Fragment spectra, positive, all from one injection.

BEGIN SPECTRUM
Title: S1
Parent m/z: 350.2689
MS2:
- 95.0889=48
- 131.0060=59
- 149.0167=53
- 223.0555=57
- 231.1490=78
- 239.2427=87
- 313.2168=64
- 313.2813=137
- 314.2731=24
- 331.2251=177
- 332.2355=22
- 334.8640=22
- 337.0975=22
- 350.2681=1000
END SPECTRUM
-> Tentative composition C21H36NO3+. This scan alone may not settle the call. Elutes at 7.0 min.

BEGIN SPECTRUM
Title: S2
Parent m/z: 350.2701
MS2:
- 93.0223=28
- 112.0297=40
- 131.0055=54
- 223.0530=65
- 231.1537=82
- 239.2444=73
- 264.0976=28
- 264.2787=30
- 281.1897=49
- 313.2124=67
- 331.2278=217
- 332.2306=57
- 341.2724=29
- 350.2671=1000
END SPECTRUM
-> Tentative composition C21H36NO3+. This scan alone may not settle the call. Elutes at 7.1 min.

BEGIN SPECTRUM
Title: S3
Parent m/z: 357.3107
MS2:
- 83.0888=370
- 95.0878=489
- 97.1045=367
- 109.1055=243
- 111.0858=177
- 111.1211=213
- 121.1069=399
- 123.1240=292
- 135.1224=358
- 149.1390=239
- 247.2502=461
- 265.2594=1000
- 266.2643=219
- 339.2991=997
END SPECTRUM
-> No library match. No formula scored well. Neutral losses: H2O to 339.2991. Fragments with one fitting formula: 149.1390 C5H17N4O+. Elutes at 7.1 min.

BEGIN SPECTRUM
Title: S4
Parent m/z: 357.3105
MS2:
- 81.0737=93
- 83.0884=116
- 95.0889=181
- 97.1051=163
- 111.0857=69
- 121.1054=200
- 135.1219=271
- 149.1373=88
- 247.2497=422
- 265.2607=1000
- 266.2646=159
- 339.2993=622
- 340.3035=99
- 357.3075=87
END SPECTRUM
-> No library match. No formula scored well. Neutral losses: H2O to 339.2993. Elutes at 7.1 min.

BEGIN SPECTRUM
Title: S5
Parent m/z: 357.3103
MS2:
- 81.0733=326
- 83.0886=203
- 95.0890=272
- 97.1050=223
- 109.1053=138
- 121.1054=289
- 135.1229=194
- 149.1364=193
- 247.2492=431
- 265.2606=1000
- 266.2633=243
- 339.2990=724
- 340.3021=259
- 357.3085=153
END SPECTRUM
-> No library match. No formula scored well. Neutral losses: H2O to 339.2990. Elutes at 7.1 min.

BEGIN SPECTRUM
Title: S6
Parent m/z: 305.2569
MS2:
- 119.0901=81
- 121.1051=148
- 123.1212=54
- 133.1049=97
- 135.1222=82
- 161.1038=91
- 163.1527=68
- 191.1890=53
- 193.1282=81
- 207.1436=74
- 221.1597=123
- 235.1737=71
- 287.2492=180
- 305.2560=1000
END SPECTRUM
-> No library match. No formula scored well. Elutes at 7.1 min.

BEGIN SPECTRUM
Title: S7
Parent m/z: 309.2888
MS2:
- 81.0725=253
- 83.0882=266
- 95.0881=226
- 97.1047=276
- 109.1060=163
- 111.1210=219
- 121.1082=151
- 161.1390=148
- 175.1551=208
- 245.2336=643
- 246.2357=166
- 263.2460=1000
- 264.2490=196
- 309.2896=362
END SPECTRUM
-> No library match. No formula scored well. Neutral losses: C2H6O to 263.2460. Elutes at 7.1 min.

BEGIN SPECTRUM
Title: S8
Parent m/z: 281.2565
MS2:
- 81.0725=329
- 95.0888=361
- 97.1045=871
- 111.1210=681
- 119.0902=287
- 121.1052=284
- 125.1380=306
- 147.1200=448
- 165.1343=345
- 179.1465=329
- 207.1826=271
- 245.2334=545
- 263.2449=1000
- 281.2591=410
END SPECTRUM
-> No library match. No formula scored well. Neutral losses: H2O to 263.2449. Elutes at 7.1 min.

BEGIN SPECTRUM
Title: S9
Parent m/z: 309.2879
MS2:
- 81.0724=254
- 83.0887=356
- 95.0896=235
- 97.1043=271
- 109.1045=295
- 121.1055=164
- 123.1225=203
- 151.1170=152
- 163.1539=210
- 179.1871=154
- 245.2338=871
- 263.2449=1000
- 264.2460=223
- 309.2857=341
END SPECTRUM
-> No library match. No formula scored well. Neutral losses: C2H6O to 263.2449. Elutes at 7.1 min.

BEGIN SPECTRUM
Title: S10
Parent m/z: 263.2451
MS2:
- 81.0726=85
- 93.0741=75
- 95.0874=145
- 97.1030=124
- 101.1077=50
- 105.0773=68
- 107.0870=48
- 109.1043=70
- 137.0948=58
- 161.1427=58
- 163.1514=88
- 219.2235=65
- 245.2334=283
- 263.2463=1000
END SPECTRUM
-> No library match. No formula scored well. Neutral losses: H2O to 245.2334. Fragments with one fitting formula: 101.1077 C5H13N2+. Elutes at 7.2 min.

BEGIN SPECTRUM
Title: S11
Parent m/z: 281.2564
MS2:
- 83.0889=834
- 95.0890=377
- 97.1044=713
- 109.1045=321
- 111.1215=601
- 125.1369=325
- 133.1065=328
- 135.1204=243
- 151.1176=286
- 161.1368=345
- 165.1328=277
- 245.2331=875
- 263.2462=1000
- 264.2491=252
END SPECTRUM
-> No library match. No formula scored well. Neutral losses: H2O to 263.2462. Elutes at 7.2 min.

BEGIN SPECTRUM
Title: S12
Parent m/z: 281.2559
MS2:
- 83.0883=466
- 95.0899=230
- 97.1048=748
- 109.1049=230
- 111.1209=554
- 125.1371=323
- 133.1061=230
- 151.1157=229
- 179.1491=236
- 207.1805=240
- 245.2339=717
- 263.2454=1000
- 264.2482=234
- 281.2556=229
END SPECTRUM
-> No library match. No formula scored well. Neutral losses: H2O to 263.2454, 2 H2O to 245.2339. Elutes at 7.2 min.

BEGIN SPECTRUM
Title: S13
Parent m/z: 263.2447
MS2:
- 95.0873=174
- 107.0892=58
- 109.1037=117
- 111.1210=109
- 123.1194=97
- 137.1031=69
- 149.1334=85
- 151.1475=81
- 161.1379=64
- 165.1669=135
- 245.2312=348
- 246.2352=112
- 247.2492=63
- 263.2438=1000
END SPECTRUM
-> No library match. No formula scored well. Elutes at 7.2 min.

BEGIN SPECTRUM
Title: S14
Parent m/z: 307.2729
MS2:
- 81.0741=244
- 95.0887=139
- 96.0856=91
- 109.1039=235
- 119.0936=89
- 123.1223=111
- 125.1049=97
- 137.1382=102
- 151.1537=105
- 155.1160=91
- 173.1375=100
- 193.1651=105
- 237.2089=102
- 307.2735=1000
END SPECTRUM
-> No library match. No formula scored well. Elutes at 7.3 min.

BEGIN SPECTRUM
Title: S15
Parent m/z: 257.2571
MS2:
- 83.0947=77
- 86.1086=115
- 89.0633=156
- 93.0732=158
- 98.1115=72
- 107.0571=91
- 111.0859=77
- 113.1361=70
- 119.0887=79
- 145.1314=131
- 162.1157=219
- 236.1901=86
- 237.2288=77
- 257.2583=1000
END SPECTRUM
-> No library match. No formula scored well. Elutes at 7.4 min.

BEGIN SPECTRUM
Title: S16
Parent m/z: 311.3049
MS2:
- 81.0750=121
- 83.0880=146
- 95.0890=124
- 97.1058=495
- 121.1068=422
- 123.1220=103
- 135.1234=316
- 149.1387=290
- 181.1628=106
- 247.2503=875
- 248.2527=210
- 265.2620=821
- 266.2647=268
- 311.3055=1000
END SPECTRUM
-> Tentative composition C19H39N2O+. This scan alone may not settle the call. Much of the strong signal is not assigned to this ion. Elutes at 7.5 min.

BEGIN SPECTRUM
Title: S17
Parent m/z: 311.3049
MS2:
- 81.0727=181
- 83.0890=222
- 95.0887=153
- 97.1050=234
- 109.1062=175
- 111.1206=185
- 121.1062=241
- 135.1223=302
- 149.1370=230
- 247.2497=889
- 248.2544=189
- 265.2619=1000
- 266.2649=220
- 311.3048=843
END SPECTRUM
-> Tentative composition C19H39N2O+. This scan alone may not settle the call. Much of the strong signal is not assigned to this ion. Elutes at 7.5 min.

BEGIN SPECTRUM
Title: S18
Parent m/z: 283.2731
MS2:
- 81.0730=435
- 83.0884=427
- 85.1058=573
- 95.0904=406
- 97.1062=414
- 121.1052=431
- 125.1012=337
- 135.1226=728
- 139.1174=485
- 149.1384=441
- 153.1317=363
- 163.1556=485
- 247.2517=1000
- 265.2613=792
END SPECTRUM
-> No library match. No formula scored well. Neutral losses: H2O to 265.2613, 2 H2O to 247.2517. Elutes at 7.6 min.

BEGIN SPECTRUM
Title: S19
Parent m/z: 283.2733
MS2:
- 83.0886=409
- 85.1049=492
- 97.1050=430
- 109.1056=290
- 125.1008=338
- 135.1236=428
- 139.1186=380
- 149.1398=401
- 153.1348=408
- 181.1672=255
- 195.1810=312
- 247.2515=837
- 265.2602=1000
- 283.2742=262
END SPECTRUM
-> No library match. No formula scored well. Neutral losses: 2 H2O to 247.2515. Elutes at 7.6 min.

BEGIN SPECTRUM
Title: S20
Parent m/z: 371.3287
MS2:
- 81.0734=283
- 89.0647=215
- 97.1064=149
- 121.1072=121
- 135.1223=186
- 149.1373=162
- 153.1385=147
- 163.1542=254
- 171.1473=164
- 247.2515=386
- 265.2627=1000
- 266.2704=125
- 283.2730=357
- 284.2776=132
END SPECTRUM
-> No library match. No formula scored well. Fragments with one fitting formula: 163.1542 C6H19N4O+, 153.1385 C9H17N2+. Elutes at 7.7 min.

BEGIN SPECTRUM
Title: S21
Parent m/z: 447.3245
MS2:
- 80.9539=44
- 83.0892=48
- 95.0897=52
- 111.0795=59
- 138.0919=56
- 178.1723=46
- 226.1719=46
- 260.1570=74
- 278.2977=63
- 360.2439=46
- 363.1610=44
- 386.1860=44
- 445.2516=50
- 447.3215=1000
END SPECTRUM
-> Tentative composition C26H48KO3+. This ion alone may not settle the call. Elutes at 7.7 min.

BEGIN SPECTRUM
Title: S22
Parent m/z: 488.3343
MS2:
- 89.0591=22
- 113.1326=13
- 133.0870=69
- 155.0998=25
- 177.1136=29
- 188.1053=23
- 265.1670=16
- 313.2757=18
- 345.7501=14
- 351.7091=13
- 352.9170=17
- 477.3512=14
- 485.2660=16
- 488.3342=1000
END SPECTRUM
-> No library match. No formula scored well. Fragments with one fitting formula: 113.1326 C8H17+, 89.0591 C4H9O2+. Elutes at 8.2 min.

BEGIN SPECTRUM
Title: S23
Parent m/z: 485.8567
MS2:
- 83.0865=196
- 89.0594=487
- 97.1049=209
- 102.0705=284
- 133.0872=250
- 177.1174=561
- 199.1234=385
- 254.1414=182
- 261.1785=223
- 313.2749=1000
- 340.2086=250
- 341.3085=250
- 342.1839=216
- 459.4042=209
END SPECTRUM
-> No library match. No formula scored well. Fragments with one fitting formula: 89.0594 C4H9O2+, 83.0865 C6H11+. Elutes at 8.2 min.

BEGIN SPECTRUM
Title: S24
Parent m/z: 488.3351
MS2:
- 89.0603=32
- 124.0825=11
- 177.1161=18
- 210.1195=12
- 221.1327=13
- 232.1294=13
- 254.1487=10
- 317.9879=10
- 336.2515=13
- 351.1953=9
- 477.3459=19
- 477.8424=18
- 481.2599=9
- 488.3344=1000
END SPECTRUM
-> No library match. No formula scored well. Fragments with one fitting formula: 89.0603 C4H9O2+. Elutes at 8.2 min.

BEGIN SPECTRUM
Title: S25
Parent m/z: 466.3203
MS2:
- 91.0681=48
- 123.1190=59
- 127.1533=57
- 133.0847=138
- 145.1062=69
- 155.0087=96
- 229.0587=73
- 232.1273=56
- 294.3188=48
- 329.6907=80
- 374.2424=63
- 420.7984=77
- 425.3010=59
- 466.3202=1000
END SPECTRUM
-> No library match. No formula scored well. Elutes at 8.2 min.

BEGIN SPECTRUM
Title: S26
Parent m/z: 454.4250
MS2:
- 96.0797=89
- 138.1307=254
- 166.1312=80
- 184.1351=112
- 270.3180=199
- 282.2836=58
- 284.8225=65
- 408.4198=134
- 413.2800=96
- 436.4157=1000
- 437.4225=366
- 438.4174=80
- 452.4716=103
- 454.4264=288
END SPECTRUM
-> Composition C28H56NO3+; not identified further. This scan alone may not settle the call. Elutes at 8.2 min.
Structure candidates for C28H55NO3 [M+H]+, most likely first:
10-(octadecylamino)-10-oxodecanoic acid, CCCCCCCCCCCCCCCCCCNC(=O)CCCCCCCCC(=O)O: 0.29
something else: 0.71
Assigned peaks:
96.0797: C6H10N+
408.4198: C27H54NO+ (CH2O2 lost)
436.4157: C28H54NO2+ (H2O lost)
454.4264: precursor

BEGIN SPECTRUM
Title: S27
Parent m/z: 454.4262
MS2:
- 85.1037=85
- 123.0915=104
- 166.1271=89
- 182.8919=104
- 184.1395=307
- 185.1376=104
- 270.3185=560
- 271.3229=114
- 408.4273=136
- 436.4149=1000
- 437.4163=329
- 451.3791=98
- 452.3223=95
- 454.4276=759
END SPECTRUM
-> Composition C28H56NO3+; not identified further. Elutes at 8.3 min.

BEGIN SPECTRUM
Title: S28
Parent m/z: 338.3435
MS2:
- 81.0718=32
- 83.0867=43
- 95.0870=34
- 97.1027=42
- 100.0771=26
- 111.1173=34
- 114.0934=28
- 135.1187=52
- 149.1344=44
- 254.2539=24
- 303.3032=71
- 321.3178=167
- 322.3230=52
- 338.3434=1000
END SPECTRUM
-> Composition C22H44NO+; not identified further. This scan alone may not settle the call. Elutes at 8.3 min.

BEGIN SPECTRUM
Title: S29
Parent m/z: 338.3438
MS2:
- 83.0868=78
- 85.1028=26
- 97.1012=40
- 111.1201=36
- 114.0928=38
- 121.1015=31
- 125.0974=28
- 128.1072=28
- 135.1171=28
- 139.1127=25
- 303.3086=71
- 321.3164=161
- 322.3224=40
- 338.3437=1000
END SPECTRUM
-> Ion C22H44NO+, likely [M+H]+ of C22H43NO; structure open. Class: Fatty Acyls. Elutes at 8.3 min.
Assigned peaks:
83.0868: C6H11+
97.1012: C7H13+
121.1015: C9H13+
125.0974: C8H13O+
128.1072: C7H14NO+
135.1171: C10H15+
139.1127: C9H15O+
321.3164: C22H41O+ (NH3 lost)
338.3437: precursor

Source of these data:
Species: Homo sapiens
MS platform: impact
Method: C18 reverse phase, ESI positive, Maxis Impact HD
Clinical group: healthy
Time: day 12
Material: feces
Extract: ethanol-water (9:1)
Project: Malawi Legume Study
